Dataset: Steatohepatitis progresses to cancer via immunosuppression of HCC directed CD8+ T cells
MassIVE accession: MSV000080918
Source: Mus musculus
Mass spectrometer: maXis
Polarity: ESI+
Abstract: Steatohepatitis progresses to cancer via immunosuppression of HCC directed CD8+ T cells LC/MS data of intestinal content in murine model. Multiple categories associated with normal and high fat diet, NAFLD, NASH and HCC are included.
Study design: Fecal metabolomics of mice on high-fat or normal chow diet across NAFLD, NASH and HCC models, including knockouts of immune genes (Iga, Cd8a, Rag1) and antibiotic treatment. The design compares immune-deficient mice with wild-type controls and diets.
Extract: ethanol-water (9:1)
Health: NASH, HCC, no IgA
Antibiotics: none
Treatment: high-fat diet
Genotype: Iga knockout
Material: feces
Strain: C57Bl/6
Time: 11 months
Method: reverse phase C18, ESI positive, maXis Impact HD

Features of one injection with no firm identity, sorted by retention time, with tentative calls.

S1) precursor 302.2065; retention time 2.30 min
171.1125 999 C8H15N2O2+ (C6H13NO2 lost)
143.1177 791 C7H15N2O+ (C7H13NO3 lost)
86.0943 570
185.1280 276 C9H17N2O2+ (C5H11NO2 lost)
129.1010 238 C6H13N2O+ (C8H15NO3 lost)
302.2065 225 C14H28N3O4+ precursor
157.1333 184 C8H17N2O+ (C6H11NO3 lost)
120.0788 177
231.1693 167 C11H23N2O3+ (C3H5NO lost)
132.1016 164 C6H14NO2+ (C8H14N2O2 lost)
84.0780 150
147.1132 134 C6H15N2O2+ (C8H13NO2 lost)
215.1319 91
201.1237 87 C9H17N2O3+ (C5H11NO lost)
What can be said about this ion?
C14H28N3O4+; most likely C14H27N3O4 as [M+H]+. No structure assigned. A better scan would help confirm this. (p = 0.73).
Candidates for C14H27N3O4 [M+H]+, with the chance of each: 4% Gly-Ile-Leu, CCC(C)C(NC(=O)CN)C(=O)NC(CC(C)C)C(=O)O; 3% Ala-Val-Leu, CC(C)CC(NC(=O)C(NC(=O)C(C)N)C(C)C)C(=O)O; 3% Ala-Ile-Val, CCC(C)C(NC(=O)C(C)N)C(=O)NC(C(=O)O)C(C)C; 3% Ala-Leu-Val, CC(C)CC(NC(=O)C(C)N)C(=O)NC(C(=O)O)C(C)C; 3% Gly-Ile-Ile, CCC(C)C(NC(=O)C(NC(=O)CN)C(C)CC)C(=O)O; 84% not listed

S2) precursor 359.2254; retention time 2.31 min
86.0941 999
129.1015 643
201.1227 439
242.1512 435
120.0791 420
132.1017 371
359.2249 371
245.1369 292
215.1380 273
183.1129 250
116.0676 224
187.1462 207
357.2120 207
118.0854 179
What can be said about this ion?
By mass alone: 132.1017 C6H14NO2+, 118.0854 C5H12NO2+. No formula scored well. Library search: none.

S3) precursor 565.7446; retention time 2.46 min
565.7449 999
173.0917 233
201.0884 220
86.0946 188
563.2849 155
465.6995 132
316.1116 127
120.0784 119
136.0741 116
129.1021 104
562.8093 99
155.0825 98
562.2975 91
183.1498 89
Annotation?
By mass alone: 173.0917 C7H13N2O3+, 129.1021 C6H13N2O+. No formula scored well. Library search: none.
